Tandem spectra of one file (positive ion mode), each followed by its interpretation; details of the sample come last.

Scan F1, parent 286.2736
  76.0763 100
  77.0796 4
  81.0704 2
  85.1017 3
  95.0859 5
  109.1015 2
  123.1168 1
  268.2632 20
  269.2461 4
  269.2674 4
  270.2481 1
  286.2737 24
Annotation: Main product ions: 268.2632 C17H34NO+, 95.0859 C7H11+, 76.0763 C3H10NO+. Tentatively N-(2-hydroxypropyl)tetradecanamide, CCCCCCCCCCCCCC(=O)NCC(C)O or a related isomer (C17H35NO2, [M+H]+). Class: Fatty Acyls. Confidence 0.63. It comes off at 5.4 min.
Ranked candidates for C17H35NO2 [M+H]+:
  N-(2-hydroxypropyl)tetradecanamide, CCCCCCCCCCCCCC(=O)NCC(C)O (0.63)
  something else (0.37)

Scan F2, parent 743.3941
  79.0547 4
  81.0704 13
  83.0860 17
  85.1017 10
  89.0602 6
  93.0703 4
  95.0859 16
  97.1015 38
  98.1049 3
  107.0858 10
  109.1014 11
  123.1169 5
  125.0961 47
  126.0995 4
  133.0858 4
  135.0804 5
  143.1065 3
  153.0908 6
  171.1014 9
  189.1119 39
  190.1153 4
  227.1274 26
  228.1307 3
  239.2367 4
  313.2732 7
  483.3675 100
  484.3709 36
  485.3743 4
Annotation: Assigned ions: 483.3675 C28H51O6+, 227.1274 C12H19O4+, 189.1119 C9H17O4+, 97.1015 C7H13+, 95.0859 C7H11+, 83.0860 C6H11+. Tentatively the lipid PI 25:1;O2 (C34H63O15P, [M+H]+). Confidence 0.64. It comes off at 5.4 min.

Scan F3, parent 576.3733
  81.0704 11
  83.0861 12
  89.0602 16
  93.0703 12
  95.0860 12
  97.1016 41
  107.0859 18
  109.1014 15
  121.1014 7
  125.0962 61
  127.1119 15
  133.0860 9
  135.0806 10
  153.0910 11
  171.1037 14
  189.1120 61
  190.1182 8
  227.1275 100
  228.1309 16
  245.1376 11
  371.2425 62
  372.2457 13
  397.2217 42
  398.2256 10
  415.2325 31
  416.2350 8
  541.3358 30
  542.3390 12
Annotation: Ion formula probably C29H54NO10+. It comes off at 5.4 min.

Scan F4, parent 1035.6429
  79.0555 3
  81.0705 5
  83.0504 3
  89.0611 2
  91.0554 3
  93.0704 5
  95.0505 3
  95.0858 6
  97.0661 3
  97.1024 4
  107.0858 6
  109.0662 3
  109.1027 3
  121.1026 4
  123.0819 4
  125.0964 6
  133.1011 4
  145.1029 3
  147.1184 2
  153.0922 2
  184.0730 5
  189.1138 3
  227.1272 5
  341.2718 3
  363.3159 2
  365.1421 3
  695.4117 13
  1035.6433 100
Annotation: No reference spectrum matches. No confident formula. Fragments with one fitting formula: 107.0858 C8H11+, 95.0858 C7H11+, 93.0704 C7H9+, 81.0705 C6H9+. It comes off at 5.4 min.

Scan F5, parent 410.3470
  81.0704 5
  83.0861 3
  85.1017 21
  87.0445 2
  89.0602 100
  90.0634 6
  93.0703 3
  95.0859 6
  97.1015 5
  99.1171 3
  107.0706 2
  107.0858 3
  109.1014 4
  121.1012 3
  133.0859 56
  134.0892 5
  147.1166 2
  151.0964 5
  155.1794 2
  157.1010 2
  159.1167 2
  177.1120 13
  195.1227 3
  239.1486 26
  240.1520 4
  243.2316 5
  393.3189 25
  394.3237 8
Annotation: Main product ions: 239.1486 C10H23O6+, 85.1017 C6H13+. Tentatively 2-[2-[2-[2-(2-undecoxyethoxy)ethoxy]ethoxy]ethoxy]ethanol, CCCCCCCCCCCOCCOCCOCCOCCOCCO or a related isomer (C21H44O6, [M+NH4]+). Class: Organooxygen compounds. Confidence 0.64. It comes off at 5.4 min.
Ranked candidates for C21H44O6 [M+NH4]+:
  2-[2-[2-[2-(2-undecoxyethoxy)ethoxy]ethoxy]ethoxy]ethanol, CCCCCCCCCCCOCCOCCOCCOCCOCCO (0.64)
  CC(C)CCCCCCCCOCCOCCOCCOCCOCCO (0.05)
  something else (0.31)

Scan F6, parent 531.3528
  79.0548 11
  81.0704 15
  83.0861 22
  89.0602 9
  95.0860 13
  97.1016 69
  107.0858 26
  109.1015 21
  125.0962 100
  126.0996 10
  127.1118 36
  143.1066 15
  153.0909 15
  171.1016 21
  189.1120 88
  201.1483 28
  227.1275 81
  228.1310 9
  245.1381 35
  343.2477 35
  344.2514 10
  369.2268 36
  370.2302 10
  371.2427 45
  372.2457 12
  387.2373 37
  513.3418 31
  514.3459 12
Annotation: Main product ions: 387.2373 C20H35O7+, 371.2427 C20H35O6+, 369.2268 C20H33O6+, 227.1275 C12H19O4+, 189.1120 C9H17O4+, 97.1016 C7H13+. Ion formula probably C28H51O9+. It comes off at 5.4 min.

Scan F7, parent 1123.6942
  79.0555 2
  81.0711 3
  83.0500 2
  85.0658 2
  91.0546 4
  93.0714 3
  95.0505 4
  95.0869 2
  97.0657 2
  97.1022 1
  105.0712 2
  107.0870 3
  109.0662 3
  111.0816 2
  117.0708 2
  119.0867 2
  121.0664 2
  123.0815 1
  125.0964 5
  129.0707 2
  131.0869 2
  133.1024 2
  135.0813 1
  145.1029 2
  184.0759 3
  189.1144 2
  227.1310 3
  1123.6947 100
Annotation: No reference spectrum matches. No confident formula. Fragments with one fitting formula: 91.0546 C7H7+. It comes off at 5.4 min.

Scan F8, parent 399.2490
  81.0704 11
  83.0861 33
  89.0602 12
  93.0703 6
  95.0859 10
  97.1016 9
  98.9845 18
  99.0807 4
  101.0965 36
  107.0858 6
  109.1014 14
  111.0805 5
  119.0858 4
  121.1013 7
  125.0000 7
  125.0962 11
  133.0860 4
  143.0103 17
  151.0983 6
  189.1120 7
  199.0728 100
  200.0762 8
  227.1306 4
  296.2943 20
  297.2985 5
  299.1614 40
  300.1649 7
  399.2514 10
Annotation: [M+H]+ of C18H39O7P, probably Tri(butoxyethyl)phosphate, CCCCOCCOP(=O)(OCCOCCCC)OCCOCCCC. Class: Organic phosphoric acids and derivatives. Confidence 0.88. It comes off at 5.3 min.
Ranked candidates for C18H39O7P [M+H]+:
  Tri(butoxyethyl)phosphate, CCCCOCCOP(=O)(OCCOCCCC)OCCOCCCC (0.88)
  something else (0.12)

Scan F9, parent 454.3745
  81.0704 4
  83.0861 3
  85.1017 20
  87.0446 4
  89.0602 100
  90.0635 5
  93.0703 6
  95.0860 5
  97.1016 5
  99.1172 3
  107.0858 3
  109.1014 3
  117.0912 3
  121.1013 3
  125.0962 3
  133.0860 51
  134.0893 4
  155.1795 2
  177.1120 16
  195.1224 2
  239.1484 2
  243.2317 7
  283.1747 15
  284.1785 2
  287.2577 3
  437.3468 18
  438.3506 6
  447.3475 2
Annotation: Tentatively CCCCCCCCCCCOCCOCCOCCOCCOCCOCCO or a related isomer (C23H48O7, [M+NH4]+). Confidence 0.65. It comes off at 5.4 min.
Ranked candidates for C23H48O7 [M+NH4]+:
  CCCCCCCCCCCOCCOCCOCCOCCOCCOCCO (0.65)
  something else (0.35)

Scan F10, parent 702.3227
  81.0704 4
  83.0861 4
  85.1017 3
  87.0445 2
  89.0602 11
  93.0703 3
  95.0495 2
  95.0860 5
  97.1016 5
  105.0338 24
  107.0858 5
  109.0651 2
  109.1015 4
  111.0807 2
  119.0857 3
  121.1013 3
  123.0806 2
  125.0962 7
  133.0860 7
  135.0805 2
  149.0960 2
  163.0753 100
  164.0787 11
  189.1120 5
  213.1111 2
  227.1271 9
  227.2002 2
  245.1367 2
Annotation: Tentatively Di(propylene glycol) dibenzoate, CC(COCC(C)OC(=O)c1ccccc1)OC(=O)c1ccccc1 or a related isomer (C20H22O5, [2M+NH4]+). This ion alone may not settle the call. Confidence 0.55. It comes off at 5.4 min.

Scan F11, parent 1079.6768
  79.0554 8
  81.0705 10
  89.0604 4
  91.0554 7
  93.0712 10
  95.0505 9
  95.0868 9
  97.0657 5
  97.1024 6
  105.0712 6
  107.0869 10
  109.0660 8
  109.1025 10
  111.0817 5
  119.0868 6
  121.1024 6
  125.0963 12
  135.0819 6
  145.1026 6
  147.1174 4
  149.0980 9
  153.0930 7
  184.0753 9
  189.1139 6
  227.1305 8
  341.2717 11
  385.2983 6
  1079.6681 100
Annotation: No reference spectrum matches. No confident formula. Fragments with one fitting formula: 147.1174 C11H15+, 89.0604 C4H9O2+, 81.0705 C6H9+. It comes off at 5.4 min.

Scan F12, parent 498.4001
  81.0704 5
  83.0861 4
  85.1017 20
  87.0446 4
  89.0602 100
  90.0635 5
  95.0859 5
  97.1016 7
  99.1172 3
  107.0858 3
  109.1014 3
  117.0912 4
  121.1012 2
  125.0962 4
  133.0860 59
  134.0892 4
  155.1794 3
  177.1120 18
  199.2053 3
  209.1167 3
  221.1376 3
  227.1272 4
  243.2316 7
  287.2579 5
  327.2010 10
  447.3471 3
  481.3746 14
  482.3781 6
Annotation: Fragment formulas: 177.1120 C8H17O4+, 89.0602 C4H9O2+, 85.1017 C6H13+. Tentatively CCCCCCCCCCCOCCOCCOCCOCCOCCOCCOCCO or a related isomer (C25H52O8, [M+NH4]+). Confidence 0.55. It comes off at 5.4 min.
Ranked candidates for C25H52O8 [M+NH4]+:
  CCCCCCCCCCCOCCOCCOCCOCCOCCOCCOCCO (0.55)
  something else (0.45)

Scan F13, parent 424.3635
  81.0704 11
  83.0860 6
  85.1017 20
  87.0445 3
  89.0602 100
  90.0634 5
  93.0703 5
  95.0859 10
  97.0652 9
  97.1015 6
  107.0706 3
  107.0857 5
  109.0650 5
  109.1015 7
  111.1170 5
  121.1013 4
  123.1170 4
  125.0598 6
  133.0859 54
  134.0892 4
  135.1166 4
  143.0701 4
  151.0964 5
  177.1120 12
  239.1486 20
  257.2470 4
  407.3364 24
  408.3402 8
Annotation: Likely Laureth-5, CCCCCCCCCCCCOCCOCCOCCOCCOCCO or a close isomer (C22H46O6, [M+NH4]+). Class: Organooxygen compounds. Confidence 0.78. It comes off at 5.4 min.
Ranked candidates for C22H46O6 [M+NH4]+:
  Laureth-5, CCCCCCCCCCCCOCCOCCOCCOCCOCCO (0.78)
  something else (0.22)

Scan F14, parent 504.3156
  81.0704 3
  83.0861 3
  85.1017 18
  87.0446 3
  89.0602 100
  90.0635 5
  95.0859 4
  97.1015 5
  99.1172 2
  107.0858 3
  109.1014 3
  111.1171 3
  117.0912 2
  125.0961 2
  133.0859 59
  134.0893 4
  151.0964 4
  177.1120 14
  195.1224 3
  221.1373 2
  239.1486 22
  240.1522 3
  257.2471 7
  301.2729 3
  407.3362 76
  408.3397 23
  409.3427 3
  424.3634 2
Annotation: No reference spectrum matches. No confident formula. Fragments with one fitting formula: 89.0602 C4H9O2+, 85.1017 C6H13+. It comes off at 5.4 min.

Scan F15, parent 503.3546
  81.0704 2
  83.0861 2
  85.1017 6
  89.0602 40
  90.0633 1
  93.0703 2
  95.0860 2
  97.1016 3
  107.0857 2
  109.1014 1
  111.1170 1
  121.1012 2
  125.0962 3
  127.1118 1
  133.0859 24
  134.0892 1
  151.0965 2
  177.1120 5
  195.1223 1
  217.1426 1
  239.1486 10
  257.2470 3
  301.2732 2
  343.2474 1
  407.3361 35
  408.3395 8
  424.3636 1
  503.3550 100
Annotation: C25H52NaO8+; most likely C25H52O8 as [M+Na]+. No structure assigned. This ion alone may not settle the call. Confidence 0.87. It comes off at 5.4 min.

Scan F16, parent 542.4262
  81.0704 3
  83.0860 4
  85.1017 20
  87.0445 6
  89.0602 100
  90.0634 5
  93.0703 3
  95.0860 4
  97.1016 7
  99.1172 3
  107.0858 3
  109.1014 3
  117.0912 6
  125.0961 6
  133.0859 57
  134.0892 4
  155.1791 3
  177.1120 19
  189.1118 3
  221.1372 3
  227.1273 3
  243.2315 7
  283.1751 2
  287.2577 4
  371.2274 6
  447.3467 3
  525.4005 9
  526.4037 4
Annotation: Assigned ions: 89.0602 C4H9O2+, 85.1017 C6H13+. Tentatively CCCCCCCCCCCOCCOCCOCCOCCOCCOCCOCCOCCO or a related isomer (C27H56O9, [M+NH4]+). Class: Organooxygen compounds. Confidence 0.52. It comes off at 5.4 min.
Ranked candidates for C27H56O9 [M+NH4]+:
  CCCCCCCCCCCOCCOCCOCCOCCOCCOCCOCCOCCO (0.52)
  something else (0.48)

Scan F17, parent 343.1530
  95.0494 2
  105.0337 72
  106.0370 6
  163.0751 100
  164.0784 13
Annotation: Fragment formulas: 163.0751 C10H11O2+, 105.0337 C7H5O+. Likely Di(propylene glycol) dibenzoate, CC(COCC(C)OC(=O)c1ccccc1)OC(=O)c1ccccc1 or a close isomer (C20H22O5, [M+H]+). Class: Benzene and substituted derivatives. Confidence 0.84. It comes off at 5.3 min.
Ranked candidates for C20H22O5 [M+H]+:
  Di(propylene glycol) dibenzoate, CC(COCC(C)OC(=O)c1ccccc1)OC(=O)c1ccccc1 (0.31)
  2-(2-benzoyloxypropoxy)propyl benzoate, CC(COC(=O)c1ccccc1)OCC(C)OC(=O)c1ccccc1 (0.11)
  3-(3-benzoyloxypropoxy)propyl benzoate, O=C(OCCCOCCCOC(=O)c1ccccc1)c1ccccc1 (0.10)
  2-(1-benzoyloxypropan-2-yloxy)propyl benzoate, CC(COC(=O)c1ccccc1)OC(C)COC(=O)c1ccccc1 (0.09)
  something else (0.39)

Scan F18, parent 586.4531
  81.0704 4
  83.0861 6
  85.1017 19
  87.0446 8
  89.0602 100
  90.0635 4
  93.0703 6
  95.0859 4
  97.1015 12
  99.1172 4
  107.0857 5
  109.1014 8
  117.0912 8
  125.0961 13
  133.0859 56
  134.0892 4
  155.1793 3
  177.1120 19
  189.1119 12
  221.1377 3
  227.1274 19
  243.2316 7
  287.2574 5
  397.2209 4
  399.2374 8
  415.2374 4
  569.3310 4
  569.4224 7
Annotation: Tentatively CCCCCCCCCCCOCCOCCOCCOCCOCCOCCOCCOCCOCCO or a related isomer (C29H60O10, [M+NH4]+). Class: Organooxygen compounds. Confidence 0.67. It comes off at 5.4 min.
Ranked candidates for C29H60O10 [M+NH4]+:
  CCCCCCCCCCCOCCOCCOCCOCCOCCOCCOCCOCCOCCO (0.67)
  something else (0.33)

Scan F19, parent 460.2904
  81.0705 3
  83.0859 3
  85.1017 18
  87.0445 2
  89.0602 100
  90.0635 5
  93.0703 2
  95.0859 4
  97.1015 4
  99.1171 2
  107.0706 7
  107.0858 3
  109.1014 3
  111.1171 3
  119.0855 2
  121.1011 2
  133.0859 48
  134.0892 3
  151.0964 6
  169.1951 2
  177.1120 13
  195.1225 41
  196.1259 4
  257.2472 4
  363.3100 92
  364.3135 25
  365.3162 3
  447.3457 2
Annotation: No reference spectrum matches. No confident formula. Fragments with one fitting formula: 107.0706 C4H11O3+, 89.0602 C4H9O2+, 85.1017 C6H13+. It comes off at 5.4 min.

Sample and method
Source given for the study: drinking fountain
MS platform: Q Exactive
Preparation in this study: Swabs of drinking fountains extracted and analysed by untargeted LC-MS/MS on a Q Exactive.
Setting: public drinking fountain
Material: drinking fountain swab
Study: Wide MS Course Human Habitat Group 5
